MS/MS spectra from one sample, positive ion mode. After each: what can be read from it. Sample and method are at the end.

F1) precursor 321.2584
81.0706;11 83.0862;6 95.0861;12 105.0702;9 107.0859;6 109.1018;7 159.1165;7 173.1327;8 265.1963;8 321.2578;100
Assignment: Ion formula probably C24H33+. Confidence 0.56. Observed at 4.6 min.
Fragment ions: m/z 321.2578 C24H33+ (precursor); m/z 265.1963 C20H25+ (C4H8 lost); m/z 173.1327 C13H17+; m/z 159.1165 C12H15+; m/z 109.1018 C8H13+; m/z 107.0859 C8H11+; m/z 105.0702 C8H9+; m/z 95.0861 C7H11+; m/z 83.0862 C6H11+; m/z 81.0706 C6H9+

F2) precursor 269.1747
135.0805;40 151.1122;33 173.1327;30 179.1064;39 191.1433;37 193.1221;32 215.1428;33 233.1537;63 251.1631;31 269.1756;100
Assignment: Likely formula C15H24O4 ([M+H]+, ion C15H25O4+). Confidence 0.87. Observed at 2.2 min.
Ranked candidates for C15H24O4 [M+H]+: Deoxydihydro-artemisinin, CC1CCC2C(C)C(O)OC3OC4(C)CCC1C32O4: 0.10; CC1CCC2C(C)COC3OC4(C)CCC1C32OO4: 0.03; not listed: 0.87
Fragment ions: m/z 269.1756 C15H25O4+ (precursor); m/z 233.1537 C15H21O2+ (2 H2O lost); m/z 215.1428 C15H19O+ (3 H2O lost); m/z 193.1221 C12H17O2+ (C3H8O2 lost); m/z 191.1433 C13H19O+ (C2H6O3 lost); m/z 179.1064 C11H15O2+ (C4H10O2 lost); m/z 173.1327 C13H17+ (C2H8O4 lost); m/z 151.1122 C10H15O+; m/z 135.0805 C9H11O+

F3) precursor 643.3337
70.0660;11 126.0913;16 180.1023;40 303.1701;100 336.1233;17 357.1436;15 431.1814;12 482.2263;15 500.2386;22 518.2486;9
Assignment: Likely formula C33H46N4O9 ([M+H]+, ion C33H47N4O9+). Confidence 0.77. Observed at 3.5 min.
Fragment ions: m/z 482.2263 C23H34N2O9+•; m/z 431.1814 C22H27N2O7+; m/z 357.1436 C16H23NO8+•; m/z 336.1233 C20H18NO4+; m/z 303.1701 C17H23N2O3+; m/z 180.1023 C10H14NO2+; m/z 126.0913 C7H12NO+; m/z 70.0660 C4H8N+

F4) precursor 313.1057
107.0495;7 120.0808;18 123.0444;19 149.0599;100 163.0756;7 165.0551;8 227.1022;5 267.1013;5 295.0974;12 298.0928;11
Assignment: By mass alone: 123.0444 C7H7O2+, 120.0808 C8H10N+, 107.0495 C7H7O+. Formula: undetermined. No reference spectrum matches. Observed at 2.8 min.

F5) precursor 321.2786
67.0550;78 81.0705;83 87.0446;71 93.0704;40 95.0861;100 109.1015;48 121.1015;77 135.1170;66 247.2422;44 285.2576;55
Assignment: Mass differences fit 2 H2O to 285.2576. By mass alone: 135.1170 C10H15+, 121.1015 C9H13+, 109.1015 C8H13+, 95.0861 C7H11+, 93.0704 C7H9+, 87.0446 C4H7O2+, 81.0705 C6H9+. Formula: undetermined. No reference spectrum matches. Observed at 5.7 min.

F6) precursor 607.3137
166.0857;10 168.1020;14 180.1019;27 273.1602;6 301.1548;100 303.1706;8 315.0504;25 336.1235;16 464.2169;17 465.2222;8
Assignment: Likely formula C33H42N4O7 ([M+H]+, ion C33H43N4O7+). Confidence 0.80. Observed at 3.8 min.
Fragment ions: m/z 336.1235 C20H18NO4+; m/z 315.0504 C16H11O7+; m/z 303.1706 C17H23N2O3+; m/z 301.1548 C17H21N2O3+; m/z 273.1602 C16H21N2O2+; m/z 180.1019 C10H14NO2+; m/z 168.1020 C9H14NO2+

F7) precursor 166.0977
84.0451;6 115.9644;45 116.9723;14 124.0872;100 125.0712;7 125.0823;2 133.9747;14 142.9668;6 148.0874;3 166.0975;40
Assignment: Likely formula C8H11N3O ([M+H]+, ion C8H12N3O+). This scan alone may not settle the call. Confidence 0.82. Observed at 5.5 min.
Ranked candidates for C8H11N3O [M+H]+: N-(2,5-dimethylpyrimidin-4-yl)acetamide, CC(=O)Nc1nc(C)ncc1C (in silico): 0.07; N-(4,6-dimethylpyrimidin-2-yl)acetamide, CC(=O)Nc1nc(C)cc(C)n1: 0.04; not listed: 0.89
Fragment ions: m/z 166.0975 C8H12N3O+ (precursor); m/z 125.0712 C6H9N2O+ (C2H3N lost); m/z 124.0872 C6H10N3+ (C2H2O lost); m/z 84.0451 C4H6NO+ (C4H6N2 lost)

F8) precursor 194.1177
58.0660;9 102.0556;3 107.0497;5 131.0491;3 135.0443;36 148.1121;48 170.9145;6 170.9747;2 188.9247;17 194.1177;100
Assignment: [M]+ of C11H16NO2; best candidate, uncertain: (4-carboxyphenyl)methyl-trimethylazanium, C[N+](C)(C)Cc1ccc(C(=O)O)cc1. Confidence 0.61. Observed at 0.8 min.
Ranked candidates for C11H16NO2 [M]+: (4-carboxyphenyl)methyl-trimethylazanium, C[N+](C)(C)Cc1ccc(C(=O)O)cc1: 0.61; (3-carboxyphenyl)methyl-trimethylazanium, C[N+](C)(C)Cc1cccc(C(=O)O)c1: 0.03; not listed: 0.36
Fragment ions: m/z 194.1177 C11H16NO2+ (precursor); m/z 148.1121 C10H14N+ (CH2O2 lost); m/z 135.0443 C8H7O2+ (C3H9N lost); m/z 131.0491 C9H7O+ (C2H9NO lost); m/z 107.0497 C7H7O+ (C4H9NO lost); m/z 102.0556 C4H8NO2+ (C7H8 lost); m/z 58.0660 C3H8N+

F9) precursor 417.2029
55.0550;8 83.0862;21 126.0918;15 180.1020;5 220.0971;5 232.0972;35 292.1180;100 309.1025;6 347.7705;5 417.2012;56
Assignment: By mass alone: 126.0918 C7H12NO+, 83.0862 C6H11+. Formula candidates: C22H29N2O6+ (score 0.21, explains 64%). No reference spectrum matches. Observed at 3.8 min.

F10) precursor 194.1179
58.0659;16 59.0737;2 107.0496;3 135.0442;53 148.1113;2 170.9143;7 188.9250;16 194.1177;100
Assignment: [M]+ of C11H16NO2; best candidate, uncertain: (4-carboxyphenyl)methyl-trimethylazanium, C[N+](C)(C)Cc1ccc(C(=O)O)cc1. Confidence 0.68. Observed at 1.1 min.
Ranked candidates for C11H16NO2 [M]+: (4-carboxyphenyl)methyl-trimethylazanium, C[N+](C)(C)Cc1ccc(C(=O)O)cc1: 0.68; (3-carboxyphenyl)methyl-trimethylazanium, C[N+](C)(C)Cc1cccc(C(=O)O)c1: 0.03; not listed: 0.29
Fragment ions: m/z 194.1177 C11H16NO2+ (precursor); m/z 135.0442 C8H7O2+ (C3H9N lost); m/z 107.0496 C7H7O+ (C4H9NO lost); m/z 58.0659 C3H8N+

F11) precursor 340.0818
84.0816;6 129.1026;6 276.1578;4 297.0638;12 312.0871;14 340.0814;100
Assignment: Ion formula probably C18H14NO6+. Confidence 0.79. Observed at 1.9 min.
Ranked candidates for C18H13NO6 [M+H]+: 5-(5,7-dimethoxy-4-oxochromen-2-yl)-3H-1,3-benzoxazol-2-one, COc1cc(OC)c2c(=O)cc(-c3ccc4oc(=O)[nH]c4c3)oc2c1: 0.13; not listed: 0.87
Fragment ions: m/z 340.0814 C18H14NO6+ (precursor); m/z 312.0871 C17H14NO5+ (CO lost); m/z 297.0638 C16H11NO5+•

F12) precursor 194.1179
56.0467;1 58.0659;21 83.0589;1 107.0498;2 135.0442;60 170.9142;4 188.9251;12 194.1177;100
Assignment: [M]+ of C11H16NO2; best candidate, uncertain: (4-carboxyphenyl)methyl-trimethylazanium, C[N+](C)(C)Cc1ccc(C(=O)O)cc1. Confidence 0.68. Observed at 1.4 min.
Ranked candidates for C11H16NO2 [M]+: (4-carboxyphenyl)methyl-trimethylazanium, C[N+](C)(C)Cc1ccc(C(=O)O)cc1: 0.68; (3-carboxyphenyl)methyl-trimethylazanium, C[N+](C)(C)Cc1cccc(C(=O)O)c1: 0.03; not listed: 0.29
Fragment ions: m/z 194.1177 C11H16NO2+ (precursor); m/z 135.0442 C8H7O2+ (C3H9N lost); m/z 58.0659 C3H8N+

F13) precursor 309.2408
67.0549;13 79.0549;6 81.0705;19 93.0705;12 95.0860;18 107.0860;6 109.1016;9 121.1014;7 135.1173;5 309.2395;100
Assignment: By mass alone: 121.1014 C9H13+, 109.1016 C8H13+, 107.0860 C8H11+, 95.0860 C7H11+, 93.0705 C7H9+, 81.0705 C6H9+, 79.0549 C6H7+, 67.0549 C5H7+. Formula: undetermined. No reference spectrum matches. Observed at 5.3 min.

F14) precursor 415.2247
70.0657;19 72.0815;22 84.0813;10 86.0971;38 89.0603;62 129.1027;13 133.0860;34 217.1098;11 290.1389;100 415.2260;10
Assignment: By mass alone: 133.0860 C6H13O3+, 129.1027 C6H13N2O+, 89.0603 C4H9O2+, 86.0971 C5H12N+, 84.0813 C5H10N+, 72.0815 C4H10N+, 70.0657 C4H8N+. Formula: undetermined. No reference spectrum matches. Observed at 2.5 min.

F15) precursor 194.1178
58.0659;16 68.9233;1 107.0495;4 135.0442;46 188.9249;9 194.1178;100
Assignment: [M]+ of C11H16NO2; best candidate, uncertain: (4-carboxyphenyl)methyl-trimethylazanium, C[N+](C)(C)Cc1ccc(C(=O)O)cc1. Confidence 0.57. Observed at 2.0 min.
Ranked candidates for C11H16NO2 [M]+: (4-carboxyphenyl)methyl-trimethylazanium, C[N+](C)(C)Cc1ccc(C(=O)O)cc1: 0.57; (3-carboxyphenyl)methyl-trimethylazanium, C[N+](C)(C)Cc1cccc(C(=O)O)c1: 0.06; not listed: 0.37
Fragment ions: m/z 194.1178 C11H16NO2+ (precursor); m/z 135.0442 C8H7O2+ (C3H9N lost); m/z 107.0495 C7H7O+ (C4H9NO lost); m/z 58.0659 C3H8N+

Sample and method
Organism or sample type: Homo sapiens
Instrument: Q Exactive
Extract: methanol-water (1:1)
Time: visit T3
Material: feces
Treatment: anti-inflammatory diet
Clinical group: rheumatoid arthritis
Method: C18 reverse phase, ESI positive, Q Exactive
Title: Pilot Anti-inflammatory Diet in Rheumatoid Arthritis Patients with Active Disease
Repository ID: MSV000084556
